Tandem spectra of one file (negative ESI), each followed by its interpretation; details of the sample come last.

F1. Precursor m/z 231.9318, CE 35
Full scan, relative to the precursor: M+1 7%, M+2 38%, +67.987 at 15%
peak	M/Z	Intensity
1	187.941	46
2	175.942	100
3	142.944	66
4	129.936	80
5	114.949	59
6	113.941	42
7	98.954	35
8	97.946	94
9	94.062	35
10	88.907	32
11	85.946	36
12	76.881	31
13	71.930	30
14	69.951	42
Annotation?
Likely inorganic or metal-containing ion. Confidence 0.80. tR 25 s.

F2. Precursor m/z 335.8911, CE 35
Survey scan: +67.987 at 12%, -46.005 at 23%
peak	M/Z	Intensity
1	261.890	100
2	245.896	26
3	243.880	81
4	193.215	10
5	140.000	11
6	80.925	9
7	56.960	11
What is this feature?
Likely inorganic or metal-containing ion. Confidence 0.80. tR 26 s.

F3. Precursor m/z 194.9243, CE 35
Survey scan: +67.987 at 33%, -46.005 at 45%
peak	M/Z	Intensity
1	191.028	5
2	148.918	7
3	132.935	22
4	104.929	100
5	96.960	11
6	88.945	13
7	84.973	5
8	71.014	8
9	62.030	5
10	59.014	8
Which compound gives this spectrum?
Likely inorganic or metal-containing ion. Confidence 0.80. tR 26 s.

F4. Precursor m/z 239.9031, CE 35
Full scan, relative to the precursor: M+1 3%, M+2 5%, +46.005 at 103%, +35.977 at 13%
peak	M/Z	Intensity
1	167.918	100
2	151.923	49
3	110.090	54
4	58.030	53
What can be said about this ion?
Likely inorganic or metal-containing ion. This scan alone may not settle the call. Confidence 0.78. tR 27 s.

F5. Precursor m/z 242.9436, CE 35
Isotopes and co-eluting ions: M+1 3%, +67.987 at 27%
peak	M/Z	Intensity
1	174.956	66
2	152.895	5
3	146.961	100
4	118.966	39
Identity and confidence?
Likely inorganic or metal-containing ion. This scan alone may not settle the call. Confidence 0.78. tR 27 s.

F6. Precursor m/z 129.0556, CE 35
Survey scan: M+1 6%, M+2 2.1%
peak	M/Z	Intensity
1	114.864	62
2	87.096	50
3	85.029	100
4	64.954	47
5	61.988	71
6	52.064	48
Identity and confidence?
Ion formula probably C6H9O3-. Much of the strong signal is not assigned to this ion. tR 27 s.

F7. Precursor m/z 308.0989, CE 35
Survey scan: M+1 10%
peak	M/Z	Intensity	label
1	305.105	5
2	229.271	5
3	170.046	14	C7H8NO4-
4	135.981	5
5	130.984	12
6	102.933	6
7	101.941	10
8	98.061	11	C5H8NO-
9	96.891	5
10	87.008	100	C3H3O3-
11	56.947	5
Annotation?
Tentatively N-acetylneuraminate, CC(=O)NC1C(O)CC(O)(C(=O)O)OC1C(O)C(O)CO or a related isomer (C11H19NO9, [M-H]-). Class: Organooxygen compounds. Confidence 0.53. tR 27 s.
Chance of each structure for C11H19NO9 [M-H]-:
N-acetylneuraminate, CC(=O)NC1C(O)CC(O)(C(=O)O)OC1C(O)C(O)CO (22%)
Aceneuramic acid, CC(=O)NC(C(O)CC(=O)C(=O)O)C(O)C(O)C(O)CO (16%)
CN(C=O)C1C(O)CC(O)(C(=O)O)OC1C(O)C(O)CO (4%)
not listed (58%)

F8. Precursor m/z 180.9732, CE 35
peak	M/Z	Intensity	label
1	156.088	13
2	136.983	67	C2HF3NaO2-
3	112.985	93	C2F3O2-
4	92.994	100
5	92.920	68
6	90.904	18
Identity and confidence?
Likely Trifluoroacetic acid, O=C(O)C(F)(F)F (C2HF3O2, [M-H+HCOONa]-). Class: Carboxylic acids and derivatives. Another ion of the same compound would help confirm this. Confidence 0.77. The spectrum may be mixed. tR 27 s.

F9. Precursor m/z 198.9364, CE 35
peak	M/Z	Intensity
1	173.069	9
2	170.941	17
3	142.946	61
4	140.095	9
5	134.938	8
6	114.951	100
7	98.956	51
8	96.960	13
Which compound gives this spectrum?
Likely inorganic or metal-containing ion. Confidence 0.80. tR 27 s.

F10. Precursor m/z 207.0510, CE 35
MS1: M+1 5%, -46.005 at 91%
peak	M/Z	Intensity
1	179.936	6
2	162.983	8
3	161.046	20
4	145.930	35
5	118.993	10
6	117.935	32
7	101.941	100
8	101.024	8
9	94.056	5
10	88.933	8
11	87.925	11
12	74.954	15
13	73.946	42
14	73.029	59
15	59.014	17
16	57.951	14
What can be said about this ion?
Ion formula C7H11O7-; adduct and structure open. Much of the strong signal is not assigned to this ion. tR 27 s.

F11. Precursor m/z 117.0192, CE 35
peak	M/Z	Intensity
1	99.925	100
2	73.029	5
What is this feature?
Ion formula C4H5O4-; adduct and structure open. This scan alone may not settle the call. Much of the strong signal is not assigned to this ion. The spectrum may be mixed. tR 28 s.

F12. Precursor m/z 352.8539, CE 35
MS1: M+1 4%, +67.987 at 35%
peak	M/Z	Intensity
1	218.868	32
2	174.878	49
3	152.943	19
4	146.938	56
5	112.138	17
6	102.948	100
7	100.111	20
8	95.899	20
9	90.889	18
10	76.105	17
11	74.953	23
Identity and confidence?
Likely inorganic or metal-containing ion. Confidence 0.80. tR 28 s.

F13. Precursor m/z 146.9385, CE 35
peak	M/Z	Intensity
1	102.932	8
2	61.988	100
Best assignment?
Likely inorganic or metal-containing ion. This scan alone may not settle the call. Confidence 0.78. The spectrum may be mixed. tR 28 s.

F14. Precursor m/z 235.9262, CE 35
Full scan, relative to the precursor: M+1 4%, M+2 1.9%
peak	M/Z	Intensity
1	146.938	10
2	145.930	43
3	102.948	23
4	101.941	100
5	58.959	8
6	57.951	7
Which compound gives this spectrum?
Likely inorganic or metal-containing ion. Confidence 0.80. tR 28 s.

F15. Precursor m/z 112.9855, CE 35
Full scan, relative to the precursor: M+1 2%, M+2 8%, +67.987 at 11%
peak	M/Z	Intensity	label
1	112.985	6	C2F3O2- (precursor)
2	84.990	6	CF3O-
3	69.034	11
4	68.995	100	CF3-
Best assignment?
Likely Trifluoroacetic acid, O=C(O)C(F)(F)F (C2HF3O2, [M-H]-). Class: Carboxylic acids and derivatives. Confidence 0.81. tR 28 s.
Chance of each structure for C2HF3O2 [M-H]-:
Trifluoroacetic acid, O=C(O)C(F)(F)F (81%)
not listed (19%)

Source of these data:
Sample origin: Homo sapiens
Mass spectrometer: Thermo Fusion Tribrid Orbitrap
Preparation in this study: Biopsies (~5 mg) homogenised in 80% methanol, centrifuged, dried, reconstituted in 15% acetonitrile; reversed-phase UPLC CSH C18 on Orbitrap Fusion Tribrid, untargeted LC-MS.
Treatment: after FMT-AID
Material: colon biopsy
Clinical group: ulcerative colitis
Run details: factor: Post-FMT; sample source: Biopsy
Dataset: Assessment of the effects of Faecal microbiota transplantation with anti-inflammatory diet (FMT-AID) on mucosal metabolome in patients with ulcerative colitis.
